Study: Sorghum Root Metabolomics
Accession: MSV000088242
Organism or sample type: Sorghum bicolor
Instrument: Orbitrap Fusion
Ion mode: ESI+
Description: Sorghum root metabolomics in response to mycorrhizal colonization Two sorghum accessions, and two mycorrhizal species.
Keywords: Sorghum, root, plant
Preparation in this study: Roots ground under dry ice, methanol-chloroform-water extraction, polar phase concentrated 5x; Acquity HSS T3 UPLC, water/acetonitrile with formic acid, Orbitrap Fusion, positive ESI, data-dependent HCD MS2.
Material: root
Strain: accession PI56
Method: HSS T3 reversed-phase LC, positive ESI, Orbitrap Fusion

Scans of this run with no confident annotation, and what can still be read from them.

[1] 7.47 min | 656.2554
132.929 : 5
149.060 : 6 "C9H9O2+"
177.054 : 9 "C10H9O3+"
195.064 : 5 "C10H11O4+"
209.080 : 7 "C11H13O4+"
210.088 : 6
223.060 : 100 "C11H11O5+"
263.859 : 5
323.092 : 9
367.353 : 5
599.899 : 4
Identity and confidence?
Tentative composition C30H42NO15+.

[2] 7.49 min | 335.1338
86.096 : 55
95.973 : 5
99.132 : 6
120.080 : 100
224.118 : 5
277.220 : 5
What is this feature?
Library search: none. Formula: undetermined. Small ions: 120.080 C8H10N+, 86.096 C5H12N+. Possible markers: 120.080 (phenylalanine immonium), 86.096 (leucine or isoleucine immonium).

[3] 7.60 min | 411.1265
95.055 : 5
249.073 : 100 "C11H14NaO5+ loss of C6H10O5"
271.168 : 6
351.240 : 6
Identity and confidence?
Ion C17H24NaO10+, likely [M+Na]+ of C17H24O10; structure open.
Chance of each structure for C17H24O10 [M+Na]+: Verbenalin, COC(=O)C1=COC(OC2OC(CO)C(O)C(O)C2O)C2C(C)CC(=O)C12 0.34 | Geniposide, COC(=O)C1=COC(OC2OC(CO)C(O)C(O)C2O)C2C(CO)=CCC12 0.06 | none of these 0.60

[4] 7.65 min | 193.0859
87.925 : 6
100.785 : 5
107.049 : 25 "C7H7O+ loss of C4H6O2"
118.708 : 6
135.044 : 100 "C8H7O2+ loss of C3H6O"
173.503 : 34
173.521 : 9
Best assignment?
Ion C11H13O3+, likely [M+H]+ of C11H12O3; structure open.
Chance of each structure for C11H12O3 [M+H]+: Piperonyl acetone, CC(=O)CCc1ccc2c(c1)OCO2 0.37 | Helional, CC(C=O)Cc1ccc2c(c1)OCO2 0.06 | none of these 0.57

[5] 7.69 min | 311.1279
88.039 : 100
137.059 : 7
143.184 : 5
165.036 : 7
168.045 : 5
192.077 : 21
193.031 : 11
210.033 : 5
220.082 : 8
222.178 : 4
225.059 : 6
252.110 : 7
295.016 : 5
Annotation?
Composition C19H19O4+; not identified further. A better scan would help confirm this. Some main peaks are unassigned, so the spectrum may be mixed.

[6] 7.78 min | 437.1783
131.085 : 2
139.038 : 2
145.100 : 2
149.060 : 2
173.132 : 30 "C13H17+"
191.143 : 12 "C13H19O+"
203.052 : 100 "C6H12NaO6+"
209.026 : 2
393.189 : 7
437.181 : 3 "precursor"
Best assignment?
Ion C20H30NaO9+, likely [M+Na]+ of C20H30O9; structure open.

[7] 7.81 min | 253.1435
105.070 : 12 "C8H9+ loss of C6H12O4"
117.070 : 6 "C9H9+ loss of C5H12O4"
119.085 : 9 "C9H11+ loss of C5H10O4"
131.085 : 15 "C10H11+ loss of C4H10O4"
133.064 : 5 "C9H9O+ loss of C5H12O3"
143.085 : 11 "C11H11+ loss of C3H10O4"
145.101 : 50 "C11H13+ loss of C3H8O4"
147.117 : 12 "C11H15+ loss of C3H6O4"
149.059 : 4 "C9H9O2+ loss of C5H12O2"
156.093 : 8
157.101 : 15 "C12H13+ loss of C2H8O4"
159.117 : 14 "C12H15+ loss of C2H6O4"
163.112 : 100 "C11H15O+ loss of C3H6O3"
171.117 : 14 "C13H15+ loss of CH6O4"
173.133 : 14 "C13H17+ loss of CH4O4"
187.112 : 13 "C13H15O+ loss of CH6O3"
199.112 : 7 "C14H15O+ loss of 3 H2O"
205.123 : 11 "C13H17O2+ loss of CH4O2"
What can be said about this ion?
Ion C14H21O4+, likely [M+H]+ of C14H20O4; structure open.

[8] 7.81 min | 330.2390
82.054 : 4
86.046 : 4
86.096 : 100 "C5H12N+"
116.906 : 4
123.111 : 4
166.042 : 4
185.165 : 26 "C10H21N2O+ loss of C6H11NO3"
217.154 : 6 "C10H21N2O3+ loss of C6H11NO"
269.071 : 9
Which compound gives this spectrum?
[M+H]+ of C16H31N3O4; a weak lead is Ile-Val-Val, CCC(C)C(N)C(=O)NC(C(=O)NC(C(=O)O)C(C)C)C(C)C or something close to it. Likely class: Polypeptides.
Chance of each structure for C16H31N3O4 [M+H]+: Ile-Val-Val, CCC(C)C(N)C(=O)NC(C(=O)NC(C(=O)O)C(C)C)C(C)C 0.21 | Leu-Val-Val, CC(C)CC(N)C(=O)NC(C(=O)NC(C(=O)O)C(C)C)C(C)C 0.19 | Val-Leu-Val, CC(C)CC(NC(=O)C(N)C(C)C)C(=O)NC(C(=O)O)C(C)C 0.03 | none of these 0.57

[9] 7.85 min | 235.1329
105.070 : 23 "C8H9+ loss of C6H10O3"
117.070 : 20 "C9H9+ loss of C5H10O3"
119.085 : 17 "C9H11+ loss of C5H8O3"
129.070 : 17 "C10H9+ loss of C4H10O3"
130.078 : 8
131.085 : 37 "C10H11+ loss of C4H8O3"
142.078 : 13 "C11H10+•"
143.085 : 27 "C11H11+ loss of C3H8O3"
145.101 : 100 "C11H13+ loss of C3H6O3"
147.117 : 10 "C11H15+ loss of C3H4O3"
156.093 : 28 "C12H12+•"
157.101 : 37 "C12H13+ loss of C2H6O3"
159.117 : 43 "C12H15+ loss of C2H4O3"
171.117 : 25 "C13H15+ loss of CH2O2 + H2O"
173.133 : 31 "C13H17+ loss of CH2O3"
187.112 : 49 "C13H15O+ loss of CH4O2"
199.112 : 8
205.123 : 18 "C13H17O2+ loss of CH2O"
Annotation?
Ion C14H19O3+, likely [M+H]+ of C14H18O3; structure open.
Chance of each structure for C14H18O3 [M+H]+: Pterosin G, Cc1cc2c(c(C)c1CCO)C(=O)C(CO)C2 0.10 | CC1=CC2CC(C)(C)C(O)C2C2=C1COC2=O 0.04 | none of these 0.86

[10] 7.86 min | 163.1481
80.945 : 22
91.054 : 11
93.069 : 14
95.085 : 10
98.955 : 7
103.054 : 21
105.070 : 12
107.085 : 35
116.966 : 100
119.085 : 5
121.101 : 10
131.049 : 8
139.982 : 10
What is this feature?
Tentative composition C12H19+. The call may need more than this one scan. Some main peaks are unassigned, so the spectrum may be mixed.

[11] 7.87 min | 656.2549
95.008 : 3
102.955 : 3
149.060 : 5 "C9H9O2+"
163.039 : 3
167.069 : 4
177.054 : 10 "C10H9O3+"
181.085 : 5 "C10H13O3+"
182.095 : 3
209.081 : 11 "C11H13O4+"
210.089 : 7
217.853 : 3
223.060 : 100 "C11H11O5+"
343.148 : 3
Best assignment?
Tentative composition C30H42NO15+.

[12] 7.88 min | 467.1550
149.059 : 24 "C9H9O2+"
169.049 : 100 "C8H9O4+"
237.992 : 12
256.003 : 8
299.009 : 5
Best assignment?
Tentative composition C22H27O11+.

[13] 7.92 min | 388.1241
120.044 : 100 "C7H6NO+"
141.018 : 12 "C6H5O4+"
180.863 : 6
194.081 : 13 "C10H12NO3+ loss of C6H10O7"
198.054 : 8 "C12H8NO2+ loss of C4H14O8"
267.065 : 12
Identity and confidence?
Ion C16H22NO10+, likely [M+H]+ of C16H21NO10; structure open.

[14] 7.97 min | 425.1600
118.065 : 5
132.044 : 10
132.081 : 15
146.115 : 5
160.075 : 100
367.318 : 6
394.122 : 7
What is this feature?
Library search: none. Formula: undetermined. Small ions: 132.081 C9H10N+, 132.044 C8H6NO+, 118.065 C8H8N+.

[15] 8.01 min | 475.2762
86.096 : 31 "C5H12N+"
101.071 : 5 "C4H9N2O+"
148.060 : 14 "C5H10NO4+"
161.886 : 4
187.144 : 100 "C9H19N2O2+"
215.139 : 27 "C10H19N2O3+"
261.145 : 15 "C11H21N2O5+"
303.858 : 4
313.071 : 16
471.702 : 5
Which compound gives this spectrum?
[M+H]+ of C21H38N4O8; a weak lead is CCC(C)C(N)C(=O)NC(CC(C)C)C(=O)NC(C(=O)NC(CCC(=O)O)C(=O)O)C(C)O or something close to it.

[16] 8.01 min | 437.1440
139.038 : 100 "C7H7O3+"
149.059 : 59 "C9H9O2+"
166.982 : 13 "C3H3O8+"
Which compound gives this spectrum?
[M+H]+ of C21H24O10; a weak lead is OCC1OC(Oc2cc(O)c3c(c2)OC(c2ccc(O)cc2)C(O)C3)C(O)C(O)C1O or something close to it.
Chance of each structure for C21H24O10 [M+H]+: epiafzelechin 3-o-beta-d-allopyranoside, OCC1OC(OC2Cc3c(O)cc(O)cc3OC2c2ccc(O)cc2)C(O)C(O)C1O 0.24 | OCC1OC(Oc2cc(O)c3c(c2)OC(c2ccc(O)cc2)C(O)C3)C(O)C(O)C1O 0.08 | none of these 0.68

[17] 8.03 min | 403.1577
119.048 : 5 "C8H7O+"
175.038 : 34 "C10H7O3+"
192.041 : 4
197.067 : 4
197.127 : 5
207.065 : 100 "C11H11O4+ loss of C5H17NaO6"
225.075 : 4
360.173 : 6
Annotation?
Ion C16H28NaO10+, likely [M+Na]+ of C16H28O10; structure open. A better scan would help confirm this.

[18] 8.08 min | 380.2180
86.096 : 43 "C5H12N+"
117.977 : 5 "C2NO5+"
120.080 : 100 "C8H10N+"
182.187 : 6
233.165 : 11
249.122 : 7 "C13H17N2O3+ loss of C6H13NO2"
279.014 : 6
293.081 : 11
344.278 : 9
362.293 : 6
Best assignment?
[M+H]+ of C19H29N3O5; a weak lead is Leu-Phe-Thr, CC(C)CC(N)C(=O)NC(Cc1ccccc1)C(=O)NC(C(=O)O)C(C)O or something close to it. Likely class: Polypeptides.
Chance of each structure for C19H29N3O5 [M+H]+: Ile-Phe-Thr, CCC(C)C(N)C(=O)NC(Cc1ccccc1)C(=O)NC(C(=O)O)C(C)O 0.22 | Leu-Phe-Thr, CC(C)CC(N)C(=O)NC(Cc1ccccc1)C(=O)NC(C(=O)O)C(C)O 0.19 | none of these 0.59

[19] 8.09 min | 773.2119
247.786 : 2
256.999 : 2
287.055 : 100 "C15H11O6+"
329.062 : 3
407.974 : 2
449.108 : 18
480.044 : 2
Annotation?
[M+H]+ of C33H40O21; probably Kaempferol 3-sophoroside-7-glucoside, O=c1c(OC2OC(CO)C(O)C(O)C2OC2OC(CO)C(O)C(O)C2O)c(-c2ccc(O)cc2)oc2cc(OC3OC(CO)C(O)C(O)C3O)cc(O)c12 or a near isomer. Likely class: Flavonoids.

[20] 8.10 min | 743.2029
128.071 : 2
156.920 : 2
287.018 : 3
287.055 : 100 "C15H11O6+"
299.024 : 2
329.066 : 7
419.248 : 2
449.108 : 49
694.097 : 2
Identity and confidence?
[M]+ of C32H39O20; a weak lead is Cyanidin-3-O-sambubioside-5-O-glucoside, OCC1OC(Oc2cc(O)cc3[o+]c(-c4ccc(O)c(O)c4)c(OC4OC(CO)C(O)C(O)C4OC4OCC(O)C(O)C4O)cc23)C(O)C(O)C1O or something close to it.
Chance of each structure for C32H39O20 [M]+: Cyanidin-3-O-sambubioside-5-O-glucoside, OCC1OC(Oc2cc(O)cc3[o+]c(-c4ccc(O)c(O)c4)c(OC4OC(CO)C(O)C(O)C4OC4OCC(O)C(O)C4O)cc23)C(O)C(O)C1O 0.22 | none of these 0.78

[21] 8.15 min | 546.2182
113.059 : 4
127.075 : 22 "C7H11O2+"
131.070 : 5 "C6H11O3+"
137.059 : 9 "C8H9O2+"
145.086 : 81 "C7H13O3+"
149.059 : 29 "C9H9O2+"
153.054 : 20 "C8H9O3+"
166.086 : 31 "C9H12NO2+"
190.086 : 5 "C11H12NO2+"
195.065 : 100 "C10H11O4+"
208.096 : 4 "C11H14NO3+"
212.092 : 46 "C10H14NO4+"
222.076 : 4
236.091 : 4
254.104 : 6
256.097 : 6
302.103 : 8
320.111 : 3
What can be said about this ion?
Ion C24H36NO13+, likely [M+H]+ of C24H35NO13; structure open.

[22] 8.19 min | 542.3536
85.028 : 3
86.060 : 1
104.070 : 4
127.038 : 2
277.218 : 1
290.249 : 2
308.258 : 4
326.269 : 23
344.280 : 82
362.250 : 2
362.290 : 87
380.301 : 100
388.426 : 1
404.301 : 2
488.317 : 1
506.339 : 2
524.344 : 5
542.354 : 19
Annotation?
Composition C25H52NO11+; not identified further.

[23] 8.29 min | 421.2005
85.028 : 100 "C4H5O2+"
97.064 : 20 "C6H9O+"
115.075 : 8 "C6H11O2+"
120.081 : 6 "C8H10N+"
130.049 : 9 "C5H8NO3+"
130.068 : 8 "C6H12NS+"
130.086 : 12 "C6H12NO2+"
133.169 : 6
144.102 : 13 "C7H14NO2+"
159.047 : 7 "C7H11O2S+"
172.078 : 7 "C8H14NOS+"
176.074 : 28 "C7H14NO2S+"
199.096 : 82 "C10H15O4+"
274.110 : 12 "C12H20NO4S+ loss of C6H13NO3"
292.159 : 10
303.089 : 7 "C13H19O6S+ loss of C5H14N2O"
405.725 : 5
421.199 : 13 "precursor"
Which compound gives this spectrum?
Ion C18H33N2O7S+, likely [M+H]+ of C18H32N2O7S; structure open. Likely class: Carboxylic acids and derivatives.
Chance of each structure for C18H32N2O7S [M+H]+: CCCC(CC(=O)OC(CC(=O)[O-])C[N+](C)(C)C)SCC(NC(C)=O)C(=O)O (in silico) 0.18 | none of these 0.82

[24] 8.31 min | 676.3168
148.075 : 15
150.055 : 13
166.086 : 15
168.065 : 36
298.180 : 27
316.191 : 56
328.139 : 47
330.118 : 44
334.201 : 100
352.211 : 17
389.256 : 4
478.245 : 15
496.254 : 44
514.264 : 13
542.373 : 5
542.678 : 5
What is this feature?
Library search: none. Formula: undetermined. Neutral losses: C12H20O10 to 352.211. Small ions: 168.065 C8H10NO3+, 166.086 C9H12NO2+.

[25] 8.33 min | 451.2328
85.064 : 20 "C5H9O+"
121.028 : 100 "C7H5O2+"
131.085 : 19 "C10H11+"
143.085 : 13 "C11H11+"
145.101 : 33 "C11H13+"
153.018 : 68 "C7H5O4+"
157.101 : 18 "C12H13+"
159.116 : 34 "C12H15+"
163.039 : 52 "C9H7O3+"
169.101 : 19 "C13H13+"
173.095 : 17 "C12H13O+"
183.116 : 17 "C14H15+"
187.112 : 38 "C13H15O+"
189.127 : 32 "C13H17O+"
195.029 : 23 "C9H7O5+"
215.107 : 18 "C14H15O2+"
219.028 : 23 "C11H7O5+"
271.169 : 13 "C18H23O2+ loss of C6H12O6"
Best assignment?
Tentative composition C24H35O8+.
